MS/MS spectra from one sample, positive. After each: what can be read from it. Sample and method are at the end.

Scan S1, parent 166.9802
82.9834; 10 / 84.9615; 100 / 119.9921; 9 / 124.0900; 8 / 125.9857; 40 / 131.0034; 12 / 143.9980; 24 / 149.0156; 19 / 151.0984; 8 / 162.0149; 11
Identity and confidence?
Likely iron adduct ion: FeC6H7O2+. Elutes at 8.3 min.

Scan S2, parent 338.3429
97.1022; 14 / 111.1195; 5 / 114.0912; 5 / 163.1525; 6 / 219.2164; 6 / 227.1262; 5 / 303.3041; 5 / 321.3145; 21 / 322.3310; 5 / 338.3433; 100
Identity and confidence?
Likely the lipid FA 22:1 amide (C22H43NO, [M+H]+). Elutes at 8.6 min.

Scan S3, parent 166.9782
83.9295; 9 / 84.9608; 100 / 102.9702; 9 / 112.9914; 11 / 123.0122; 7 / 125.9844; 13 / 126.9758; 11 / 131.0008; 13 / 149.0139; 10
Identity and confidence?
Likely iron adduct ion: FeC6H7O2+. Elutes at 8.4 min.

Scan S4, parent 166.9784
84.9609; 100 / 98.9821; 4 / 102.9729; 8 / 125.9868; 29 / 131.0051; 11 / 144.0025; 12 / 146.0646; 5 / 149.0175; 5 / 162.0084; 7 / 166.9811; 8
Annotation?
Likely iron adduct ion: FeC6H7O2+. Elutes at 8.3 min.

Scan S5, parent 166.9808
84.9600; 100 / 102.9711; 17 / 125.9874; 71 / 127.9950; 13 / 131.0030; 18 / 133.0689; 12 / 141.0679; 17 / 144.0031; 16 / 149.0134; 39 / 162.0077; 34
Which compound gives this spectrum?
Precursor loses HCl to 131.0030. Elutes at 8.6 min.

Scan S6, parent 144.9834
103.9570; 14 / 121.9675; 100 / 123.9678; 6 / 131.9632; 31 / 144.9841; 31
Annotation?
Tentative composition C5H2N2NaS+. This spectrum alone may not be enough to confirm it. Much of the strong signal is not assigned to this ion. Elutes at 8.6 min.

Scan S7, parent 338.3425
81.0707; 7 <C6H9+> / 83.0864; 5 <C6H11+> / 97.1023; 8 / 111.0837; 4 / 111.1184; 8 / 135.1210; 4 / 149.1346; 4 / 303.3044; 11 <C22H39+ (loss of H2O + NH3)> / 321.3162; 23 <C22H41O+ (loss of NH3)> / 338.3432; 100 <precursor>
Best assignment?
A weak lead: FA 22:1 amide, C22H43NO, [M+H]+. This scan alone may not settle the call. Elutes at 8.7 min.

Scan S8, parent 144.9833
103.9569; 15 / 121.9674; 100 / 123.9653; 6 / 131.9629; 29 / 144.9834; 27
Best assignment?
Tentative composition C5H2N2NaS+. This spectrum alone may not be enough to confirm it. Much of the strong signal is not assigned to this ion. Elutes at 8.6 min.

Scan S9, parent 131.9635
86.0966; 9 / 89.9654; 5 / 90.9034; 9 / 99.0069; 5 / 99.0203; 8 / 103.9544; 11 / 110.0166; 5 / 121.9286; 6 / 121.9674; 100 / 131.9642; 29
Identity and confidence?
Reads as inorganic or metal-containing ion. Elutes at 8.3 min.

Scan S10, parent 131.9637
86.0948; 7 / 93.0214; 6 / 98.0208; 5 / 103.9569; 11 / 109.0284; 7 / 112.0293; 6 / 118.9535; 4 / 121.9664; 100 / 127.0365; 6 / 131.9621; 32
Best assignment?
Reads as inorganic or metal-containing ion. Elutes at 8.3 min.

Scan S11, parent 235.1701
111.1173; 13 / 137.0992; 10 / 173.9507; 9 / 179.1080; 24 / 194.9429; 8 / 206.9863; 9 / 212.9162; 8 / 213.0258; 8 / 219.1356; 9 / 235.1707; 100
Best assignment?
Precursor loses C4H8 to 179.1080. Elutes at 8.4 min.

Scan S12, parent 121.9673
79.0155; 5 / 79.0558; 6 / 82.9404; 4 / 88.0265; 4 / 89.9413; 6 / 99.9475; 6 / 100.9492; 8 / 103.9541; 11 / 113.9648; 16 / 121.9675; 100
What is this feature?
Reads as inorganic or metal-containing ion. Elutes at 9.1 min.

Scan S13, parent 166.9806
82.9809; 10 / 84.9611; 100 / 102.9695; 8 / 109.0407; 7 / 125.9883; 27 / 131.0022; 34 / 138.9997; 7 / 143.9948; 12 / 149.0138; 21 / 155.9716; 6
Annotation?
Likely iron adduct ion: FeC6H7O2+. Elutes at 8.6 min.

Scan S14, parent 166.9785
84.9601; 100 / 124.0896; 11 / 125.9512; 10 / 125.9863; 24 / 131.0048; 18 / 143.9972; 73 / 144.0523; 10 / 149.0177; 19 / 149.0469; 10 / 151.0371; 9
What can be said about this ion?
Likely iron adduct ion: FeC6H7O2+. Elutes at 8.5 min.

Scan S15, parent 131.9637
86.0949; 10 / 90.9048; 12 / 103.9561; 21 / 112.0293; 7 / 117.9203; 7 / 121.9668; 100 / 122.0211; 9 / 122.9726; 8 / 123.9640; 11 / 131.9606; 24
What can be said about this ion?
Reads as inorganic or metal-containing ion. Elutes at 8.9 min.

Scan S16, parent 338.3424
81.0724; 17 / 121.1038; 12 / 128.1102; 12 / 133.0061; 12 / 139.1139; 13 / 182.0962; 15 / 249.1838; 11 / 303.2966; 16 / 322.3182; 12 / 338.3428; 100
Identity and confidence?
Composition C22H44NO+; not identified further. This scan alone may not settle the call. Elutes at 8.5 min.

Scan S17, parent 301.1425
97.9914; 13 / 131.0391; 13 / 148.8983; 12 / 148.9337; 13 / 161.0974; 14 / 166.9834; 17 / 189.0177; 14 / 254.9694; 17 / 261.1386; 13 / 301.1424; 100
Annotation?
Tentative composition C16H22NaO4+. This scan alone may not settle the call. Much of the strong signal is not assigned to this ion. Elutes at 8.9 min.

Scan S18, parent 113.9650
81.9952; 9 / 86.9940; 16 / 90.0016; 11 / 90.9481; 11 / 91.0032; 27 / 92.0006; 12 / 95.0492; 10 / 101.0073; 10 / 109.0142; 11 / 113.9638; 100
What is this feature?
Unknown. Elutes at 8.2 min.

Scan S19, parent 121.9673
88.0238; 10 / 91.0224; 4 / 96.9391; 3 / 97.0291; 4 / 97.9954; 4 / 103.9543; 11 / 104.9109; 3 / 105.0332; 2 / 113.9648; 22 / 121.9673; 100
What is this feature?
Reads as inorganic or metal-containing ion. Elutes at 8.5 min.

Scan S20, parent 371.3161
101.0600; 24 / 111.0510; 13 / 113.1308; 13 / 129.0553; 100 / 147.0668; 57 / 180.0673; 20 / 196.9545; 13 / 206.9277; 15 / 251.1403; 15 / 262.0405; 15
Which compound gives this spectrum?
Composition C22H43O4+; not identified further. Much of the strong signal is not assigned to this ion. Elutes at 9.0 min.

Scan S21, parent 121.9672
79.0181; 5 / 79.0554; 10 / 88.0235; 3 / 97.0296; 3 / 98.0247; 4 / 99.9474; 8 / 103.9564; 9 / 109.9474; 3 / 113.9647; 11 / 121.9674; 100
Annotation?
Reads as inorganic or metal-containing ion. Elutes at 9.0 min.

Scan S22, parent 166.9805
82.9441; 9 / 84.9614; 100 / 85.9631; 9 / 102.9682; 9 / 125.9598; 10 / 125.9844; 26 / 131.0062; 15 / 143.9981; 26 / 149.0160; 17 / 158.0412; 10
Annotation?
Likely iron adduct ion: FeC6H7O2+. Elutes at 8.6 min.

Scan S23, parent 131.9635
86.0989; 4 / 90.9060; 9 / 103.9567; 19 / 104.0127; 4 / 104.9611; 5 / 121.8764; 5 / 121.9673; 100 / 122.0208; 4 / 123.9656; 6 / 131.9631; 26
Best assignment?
Reads as inorganic or metal-containing ion. Elutes at 8.9 min.

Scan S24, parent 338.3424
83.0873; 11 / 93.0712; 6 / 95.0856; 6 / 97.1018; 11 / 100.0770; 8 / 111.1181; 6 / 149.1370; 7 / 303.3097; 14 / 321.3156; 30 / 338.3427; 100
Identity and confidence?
Ion C22H44NO+, likely [M+H]+ of C22H43NO; structure open. Elutes at 8.7 min.

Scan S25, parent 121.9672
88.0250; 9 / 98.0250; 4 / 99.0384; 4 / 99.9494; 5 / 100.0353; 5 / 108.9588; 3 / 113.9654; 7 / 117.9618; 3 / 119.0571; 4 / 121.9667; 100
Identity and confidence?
Reads as inorganic or metal-containing ion. This scan alone may not settle the call. Elutes at 8.5 min.

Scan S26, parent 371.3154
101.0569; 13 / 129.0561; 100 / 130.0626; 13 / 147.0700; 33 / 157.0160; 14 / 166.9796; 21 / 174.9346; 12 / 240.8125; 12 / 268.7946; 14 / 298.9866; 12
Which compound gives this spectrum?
Tentative composition C22H43O4+. Much of the strong signal is not assigned to this ion. Elutes at 8.5 min.

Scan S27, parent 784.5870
125.0033; 8 / 184.0756; 100 <C12H10NO+> / 185.0871; 8 / 244.0074; 5 / 270.0671; 6 / 393.2933; 7 / 567.0804; 5 / 599.6198; 5 / 780.5463; 6 / 784.5823; 30 <precursor>
What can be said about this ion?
Ion C44H83NO8P+, likely [M+H]+ of C44H82NO8P; structure open. Elutes at 9.0 min.

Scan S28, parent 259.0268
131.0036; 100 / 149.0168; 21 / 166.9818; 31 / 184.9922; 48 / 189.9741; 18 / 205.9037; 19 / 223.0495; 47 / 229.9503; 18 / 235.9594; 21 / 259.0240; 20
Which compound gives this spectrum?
Precursor loses HCl to 223.0495. Elutes at 8.2 min.

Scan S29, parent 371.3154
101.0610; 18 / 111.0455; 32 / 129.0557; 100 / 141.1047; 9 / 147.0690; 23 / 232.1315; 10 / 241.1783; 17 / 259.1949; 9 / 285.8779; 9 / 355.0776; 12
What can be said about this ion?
Composition C22H43O4+; not identified further. Elutes at 9.0 min.

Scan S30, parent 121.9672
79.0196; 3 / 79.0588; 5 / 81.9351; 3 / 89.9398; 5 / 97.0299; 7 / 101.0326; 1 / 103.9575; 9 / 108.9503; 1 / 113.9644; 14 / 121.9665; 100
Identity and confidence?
Reads as inorganic or metal-containing ion. Elutes at 9.1 min.

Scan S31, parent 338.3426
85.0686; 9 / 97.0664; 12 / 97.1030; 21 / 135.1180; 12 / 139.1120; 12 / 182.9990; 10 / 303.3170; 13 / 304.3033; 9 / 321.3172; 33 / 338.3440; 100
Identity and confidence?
Precursor loses NH3 to 321.3172. Elutes at 8.6 min.

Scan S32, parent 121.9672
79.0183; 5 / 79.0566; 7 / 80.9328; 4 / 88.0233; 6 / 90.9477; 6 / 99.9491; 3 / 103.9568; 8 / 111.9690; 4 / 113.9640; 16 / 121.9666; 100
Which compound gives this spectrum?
Reads as inorganic or metal-containing ion. Elutes at 8.5 min.

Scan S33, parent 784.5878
184.0750; 100 <C12H10NO+> / 185.0734; 9 / 322.8738; 9 / 356.9914; 18 / 386.8207; 11 / 451.1846; 11 / 518.7241; 10 / 613.4822; 12 <C32H70O8P+> / 709.8689; 11 / 784.5836; 21 <precursor>
What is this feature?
Likely the lipid PC 36:3 (C44H82NO8P, [M+H]+). Elutes at 8.8 min.

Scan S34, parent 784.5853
104.1042; 4 / 146.9827; 8 / 184.0751; 100 <C12H10NO+> / 251.0278; 4 / 311.1198; 7 / 320.9797; 4 / 551.0515; 5 / 753.9496; 4 / 781.5421; 6 / 784.5929; 18 <precursor>
What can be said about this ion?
Likely the lipid PC 36:3 (C44H82NO8P, [M+H]+). Elutes at 9.0 min.

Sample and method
Mass spectrometer: maXis 4G
Run type: blank
Dataset: Nobel twin study blood plasma
